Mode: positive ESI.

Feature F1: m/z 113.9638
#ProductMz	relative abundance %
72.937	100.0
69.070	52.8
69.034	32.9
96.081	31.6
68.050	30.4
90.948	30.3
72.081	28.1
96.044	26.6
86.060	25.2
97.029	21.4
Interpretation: Likely iron adduct ion: FeC2H4NO+. This scan alone may not settle the call. Estimated probability 0.95. RT 1.2 min.

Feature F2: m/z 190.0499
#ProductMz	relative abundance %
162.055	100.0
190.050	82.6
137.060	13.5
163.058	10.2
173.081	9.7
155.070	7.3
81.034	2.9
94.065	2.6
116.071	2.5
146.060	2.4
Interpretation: Tentatively Kynurenic acid, O=C(O)c1cc(=O)c2ccccc2[nH]1 (C10H7NO3, [M+H]+). Estimated probability 0.61. RT 1.2 min.
Candidates for C10H7NO3 [M+H]+, with the chance of each: Kynurenic acid, O=C(O)c1cc(=O)c2ccccc2[nH]1 (61%); 8-hydroxy-2-quinolinecarboxylic acid, O=C(O)c1ccc2cccc(O)c2n1 (6%); other (33%)
Peak assignments: 162.055 C9H8NO2+ (loss of CO); 190.050 C10H8NO3+ (precursor)

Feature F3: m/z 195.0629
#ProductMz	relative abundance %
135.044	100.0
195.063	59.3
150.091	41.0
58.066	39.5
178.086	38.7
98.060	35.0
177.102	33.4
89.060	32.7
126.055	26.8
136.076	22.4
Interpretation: Composition C8H12NaO4+; not identified further. This ion alone may not settle the call. RT 1.2 min.

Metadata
Sample origin: Homo sapiens
Mass spectrometer: Q Exactive
Study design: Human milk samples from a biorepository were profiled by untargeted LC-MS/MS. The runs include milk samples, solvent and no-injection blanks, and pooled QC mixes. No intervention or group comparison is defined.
Material: human milk
Keywords: Human milk, Breastmilk
